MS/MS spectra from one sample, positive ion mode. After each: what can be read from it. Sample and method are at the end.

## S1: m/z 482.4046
57.070	7	C4H9+
71.086	7	C5H11+
73.065	2
85.101	5	C6H13+
89.060	100
90.063	5
133.086	59
134.089	4
177.112	15
195.123	4
239.149	2
283.175	40	C12H27O7+
284.178	4
-> C25H56NO7+; most likely C25H52O7 as [M+NH4]+. No structure assigned. Likely class: Organooxygen compounds. Elutes at 6.3 min.
Chance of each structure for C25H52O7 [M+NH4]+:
  CCCCCCCCCCCCCOCCOCCOCCOCCOCCOCCO 0.27
  CCCCCCCCCCCC(C)OCCOCCOCCOCCOCCOCCO (in silico) 0.08
  none of these 0.65

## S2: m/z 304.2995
57.070	10	C4H9+
67.054	1	C5H7+
69.070	3	C5H9+
71.086	6	C5H11+
80.050	22	C5H6N+
83.086	4	C6H11+
85.101	5	C6H13+
89.060	5
90.977	23
91.888	2
95.085	2	C7H11+
97.101	4	C7H13+
121.101	2	C9H13+
125.096	1
149.096	5
180.102	2
213.782	2
236.906	2
304.300	100	C21H38N+ precursor
-> Ion formula C21H38N+; adduct and structure open. Likely class: Pyridines and derivatives. Elutes at 5.8 min.

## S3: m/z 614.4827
57.070	9	C4H9+
71.070	6
71.086	14	C5H11+
85.101	9	C6H13+
87.044	10	C4H7O2+
89.060	100	C4H9O2+
91.889	10
99.905	7
128.019	6
133.086	37	C6H13O3+
184.889	9
343.222	20
372.796	7
377.817	6
379.172	7
398.007	7
407.216	9
451.550	8
-> [M+NH4]+ of C31H64O10; a weak lead is CCCCCCCCCCCCCOCCOCCOCCOCCOCCOCCOCCOCCOCCO or something close to it. Likely class: Organooxygen compounds. Elutes at 6.3 min.
Chance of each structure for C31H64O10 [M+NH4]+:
  CCCCCCCCCCCCCOCCOCCOCCOCCOCCOCCOCCOCCOCCO 0.24
  none of these 0.76

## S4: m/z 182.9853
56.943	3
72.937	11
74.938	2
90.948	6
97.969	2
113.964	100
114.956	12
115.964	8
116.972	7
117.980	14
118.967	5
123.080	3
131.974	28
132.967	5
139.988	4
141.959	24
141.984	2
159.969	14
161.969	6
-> Likely inorganic or metal-containing ion. Elutes at 6.2 min.

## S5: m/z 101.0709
56.965	8
59.061	100	C2H7N2+ (C2H2O lost)
60.045	37	C2H6NO+ (C2H3N lost)
72.081	2
74.097	3
79.018	4
101.071	5	C4H9N2O+ precursor
-> Best ion formula, uncertain: C4H9N2O+. Elutes at 6.3 min.

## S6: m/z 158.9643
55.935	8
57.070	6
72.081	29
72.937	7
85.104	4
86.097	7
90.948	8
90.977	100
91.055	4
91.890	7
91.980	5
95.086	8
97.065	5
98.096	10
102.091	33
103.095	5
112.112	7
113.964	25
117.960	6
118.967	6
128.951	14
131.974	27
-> Likely inorganic or metal-containing ion. This scan alone may not settle the call. Elutes at 5.9 min.

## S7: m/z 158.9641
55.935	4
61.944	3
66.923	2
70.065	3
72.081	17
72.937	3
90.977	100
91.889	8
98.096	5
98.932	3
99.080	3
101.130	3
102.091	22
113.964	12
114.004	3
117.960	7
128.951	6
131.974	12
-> Likely inorganic or metal-containing ion. This scan alone may not settle the call. Elutes at 6.0 min.

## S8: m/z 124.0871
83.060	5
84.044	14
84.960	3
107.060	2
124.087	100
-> Best ion formula, uncertain: C6H10N3+. Elutes at 6.2 min.

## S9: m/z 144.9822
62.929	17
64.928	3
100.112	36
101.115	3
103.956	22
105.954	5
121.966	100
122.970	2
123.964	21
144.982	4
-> Likely inorganic or metal-containing ion. Elutes at 6.3 min.

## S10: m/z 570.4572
57.070	34	C4H9+
71.086	29	C5H11+
72.089	2
73.065	4	C4H9O+
83.086	2
85.101	23	C6H13+
87.044	4
89.060	100	C4H9O2+
90.063	4
97.101	2
99.117	3
111.117	2
113.132	3
117.091	6	C6H13O2+
133.086	53	C6H13O3+
134.090	3
177.112	13	C8H17O4+
371.227	2
-> [M+NH4]+ of C29H60O9; a weak lead is CCCCCCCCCCCCCOCCOCCOCCOCCOCCOCCOCCOCCO or something close to it. Likely class: Organooxygen compounds. Elutes at 6.2 min.
Chance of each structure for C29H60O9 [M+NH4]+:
  CCCCCCCCCCCCCOCCOCCOCCOCCOCCOCCOCCOCCO 0.41
  CC(C)CCCCCCCCCCOCCOCCOCCOCCOCCOCCOCCOCCO 0.10
  none of these 0.49

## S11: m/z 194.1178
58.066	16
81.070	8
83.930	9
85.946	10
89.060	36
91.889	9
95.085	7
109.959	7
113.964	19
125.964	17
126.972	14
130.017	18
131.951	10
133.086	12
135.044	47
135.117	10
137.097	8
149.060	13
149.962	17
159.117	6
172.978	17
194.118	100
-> Best ion formula, uncertain: C11H16NO2+. This scan alone may not settle the call. Elutes at 5.9 min.

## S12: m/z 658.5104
57.070	42	C4H9+
59.050	5	C3H7O+
69.070	7	C5H9+
71.086	38	C5H11+
73.065	4	C4H9O+
85.101	29	C6H13+
87.044	6	C4H7O2+
89.060	100	C4H9O2+
90.063	5
99.117	4
117.091	4
119.061	4
133.086	47	C6H13O3+
134.090	4
174.942	4
177.112	10	C8H17O4+
218.249	4
235.969	4
359.838	4
530.212	4
540.910	4
571.294	4
-> [M+NH4]+ of C33H68O11; a weak lead is C13-Alcohol-10-ethoxylate, CCCCCCCCCCCCCOCCOCCOCCOCCOCCOCCOCCOCCOCCOCCO or something close to it. Likely class: Organooxygen compounds. Elutes at 5.9 min.
Chance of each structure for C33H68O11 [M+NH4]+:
  C13-Alcohol-10-ethoxylate, CCCCCCCCCCCCCOCCOCCOCCOCCOCCOCCOCCOCCOCCOCCO 0.38
  CC(C)CCCCCCCCCCOCCOCCOCCOCCOCCOCCOCCOCCOCCOCCO 0.04
  none of these 0.58

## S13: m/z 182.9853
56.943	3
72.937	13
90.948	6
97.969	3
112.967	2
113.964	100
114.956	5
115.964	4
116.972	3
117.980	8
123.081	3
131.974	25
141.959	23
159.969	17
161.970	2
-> Likely inorganic or metal-containing ion. Elutes at 5.7 min.

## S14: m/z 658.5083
57.070	22	C4H9+
59.050	9	C3H7O+
63.960	5
71.086	26	C5H11+
73.065	6	C4H9O+
85.101	11	C6H13+
87.044	6	C4H7O2+
89.060	100	C4H9O2+
98.861	6
100.041	5
131.070	6	C6H11O3+
133.086	67	C6H13O3+
177.113	21	C8H17O4+
202.256	5
218.091	6
222.141	5
262.927	6
315.288	5
318.868	5
347.270	5
354.749	5
474.471	5
-> [M+NH4]+ of C33H68O11; a weak lead is C13-Alcohol-10-ethoxylate, CCCCCCCCCCCCCOCCOCCOCCOCCOCCOCCOCCOCCOCCOCCO or something close to it. Likely class: Organooxygen compounds. Elutes at 6.3 min.
Chance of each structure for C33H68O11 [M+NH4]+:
  C13-Alcohol-10-ethoxylate, CCCCCCCCCCCCCOCCOCCOCCOCCOCCOCCOCCOCCOCCOCCO 0.38
  CC(C)CCCCCCCCCCOCCOCCOCCOCCOCCOCCOCCOCCOCCOCCO 0.04
  none of these 0.58

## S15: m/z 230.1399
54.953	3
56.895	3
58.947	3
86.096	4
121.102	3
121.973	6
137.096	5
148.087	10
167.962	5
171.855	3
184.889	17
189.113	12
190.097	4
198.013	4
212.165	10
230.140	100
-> Best ion formula, uncertain: C12H16N5+. This spectrum alone may not be enough to confirm it. Elutes at 6.3 min.

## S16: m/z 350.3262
57.070	100	C4H9+
58.074	8
69.070	4
71.086	96	C5H11+
72.089	5
81.019	3
83.086	4
85.101	65	C6H13+
86.105	4
89.060	76
90.063	3
90.977	6
91.888	4
97.065	3
99.117	4
133.086	19
151.097	66	C6H15O4+
152.100	6
278.705	3
297.937	3
333.301	14	C19H41O4+ (NH3 lost)
334.302	3
-> [M+NH4]+ of C19H40O4; a weak lead is 2-[2-(2-tridecoxyethoxy)ethoxy]ethanol, CCCCCCCCCCCCCOCCOCCOCCO or something close to it. Likely class: Organooxygen compounds. Elutes at 6.0 min.
Chance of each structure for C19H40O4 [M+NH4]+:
  2-[2-(2-tridecoxyethoxy)ethoxy]ethanol, CCCCCCCCCCCCCOCCOCCOCCO 0.58
  2-[2-[2-(11-methyldodecoxy)ethoxy]ethoxy]ethanol, CC(C)CCCCCCCCCCOCCOCCOCCO 0.07
  none of these 0.35

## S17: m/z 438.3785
57.070	8	C4H9+
71.086	7	C5H11+
85.101	6	C6H13+
89.060	100
90.063	5
133.086	77
134.089	5
151.097	7	C6H15O4+
177.112	11
195.123	6	C8H19O5+
239.149	90	C10H23O6+
240.152	10
421.352	5	C23H49O6+ (NH3 lost)
-> C23H52NO6+; most likely C23H48O6 as [M+NH4]+. No structure assigned. Likely class: Organooxygen compounds. Elutes at 6.4 min.
Chance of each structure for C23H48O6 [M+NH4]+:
  2-[2-[2-[2-(2-tridecoxyethoxy)ethoxy]ethoxy]ethoxy]ethanol, CCCCCCCCCCCCCOCCOCCOCCOCCOCCO 0.20
  CCCCCCCCCCCC(C)OCCOCCOCCOCCOCCO (in silico) 0.11
  none of these 0.69

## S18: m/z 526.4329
57.070	17	C4H9+
69.070	4	C5H9+
71.086	11	C5H11+
76.017	3
85.101	7	C6H13+
89.060	100
90.063	6
90.976	4
133.086	62
134.089	6
177.112	11
177.163	3
215.821	4
239.819	4
321.225	3
327.201	24	C14H31O8+
328.205	5
336.052	4
385.858	4
445.017	4
522.176	4
523.619	3
-> C27H60NO8+; most likely C27H56O8 as [M+NH4]+. No structure assigned. Elutes at 6.4 min.
Chance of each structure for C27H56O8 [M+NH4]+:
  CCCCCCCCCCCCCOCCOCCOCCOCCOCCOCCOCCO 0.18
  CCCCCCCCCCCC(C)OCCOCCOCCOCCOCCOCCOCCO (in silico) 0.06
  none of these 0.76

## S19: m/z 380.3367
57.070	5	C4H9+
71.086	3
89.060	91
90.063	5
107.070	7	C4H11O3+
133.086	41
134.090	4
151.097	7	C6H15O4+
177.112	9
195.123	100	C8H19O5+
196.126	11
339.158	2
-> [M+NH4]+ of C20H42O5; a weak lead is 3,6,9,12-Tetraoxatetracosan-1-ol, CCCCCCCCCCCCOCCOCCOCCOCCO or something close to it. Likely class: Organooxygen compounds. Elutes at 6.0 min.
Chance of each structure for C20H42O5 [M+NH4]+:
  3,6,9,12-Tetraoxatetracosan-1-ol, CCCCCCCCCCCCOCCOCCOCCOCCO 0.69
  2-[2-[2-(2-dodecan-2-yloxyethoxy)ethoxy]ethoxy]ethanol, CCCCCCCCCCC(C)OCCOCCOCCOCCO 0.09
  2-[2-[2-(2-dodecan-3-yloxyethoxy)ethoxy]ethoxy]ethanol, CCCCCCCCCC(CC)OCCOCCOCCOCCO 0.06
  none of these 0.16

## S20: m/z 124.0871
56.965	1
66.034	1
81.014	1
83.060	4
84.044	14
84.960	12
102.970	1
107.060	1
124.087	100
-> Ion formula C6H10N3+; adduct and structure open. May be an in-source fragment. Elutes at 5.8 min.

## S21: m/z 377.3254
57.070	14	C4H9+
71.086	15	C5H11+
73.065	5	C4H9O+
85.101	10	C6H13+
89.060	100
90.977	16
97.065	5	C6H9O+
106.951	3
107.070	5	C4H11O3+
109.101	3
111.081	3
117.916	3
133.086	45
151.097	22	C6H15O4+
158.964	3
177.112	9
184.889	12
195.123	43	C8H19O5+
196.127	5
218.988	3
241.939	3
274.945	3
-> [M+H]+ of C21H44O5; a weak lead is 2-[2-[2-(2-tridecoxyethoxy)ethoxy]ethoxy]ethanol, CCCCCCCCCCCCCOCCOCCOCCOCCO or something close to it. Elutes at 6.3 min.
Chance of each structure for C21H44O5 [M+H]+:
  2-[2-[2-(2-tridecoxyethoxy)ethoxy]ethoxy]ethanol, CCCCCCCCCCCCCOCCOCCOCCOCCO 0.56
  none of these 0.44

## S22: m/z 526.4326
57.070	55	C4H9+
69.070	8	C5H9+
71.086	44	C5H11+
73.065	3
83.085	4
85.101	30	C6H13+
87.044	4
89.060	100
90.063	4
91.889	5
95.086	2
99.117	4	C7H15+
111.117	5	C8H15+
117.091	4
125.133	2
133.086	58
134.089	5
177.112	15
221.139	3
327.201	9	C14H31O8+
341.305	3
509.406	4	C27H57O8+ (NH3 lost)
-> [M+NH4]+ of C27H56O8; a weak lead is CCCCCCCCCCCCCOCCOCCOCCOCCOCCOCCOCCO or something close to it. Likely class: Organooxygen compounds. Elutes at 6.0 min.
Chance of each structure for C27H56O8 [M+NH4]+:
  CCCCCCCCCCCCCOCCOCCOCCOCCOCCOCCOCCO 0.69
  CC(C)CCCCCCCCCCOCCOCCOCCOCCOCCOCCOCCO 0.04
  none of these 0.27

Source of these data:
Species: Homo sapiens
MS platform: Q Exactive
Run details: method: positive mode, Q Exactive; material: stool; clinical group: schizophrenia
Dataset: Schizophrenia and aging study
Keywords: Metabolomics, Stool, LC/MS
MassIVE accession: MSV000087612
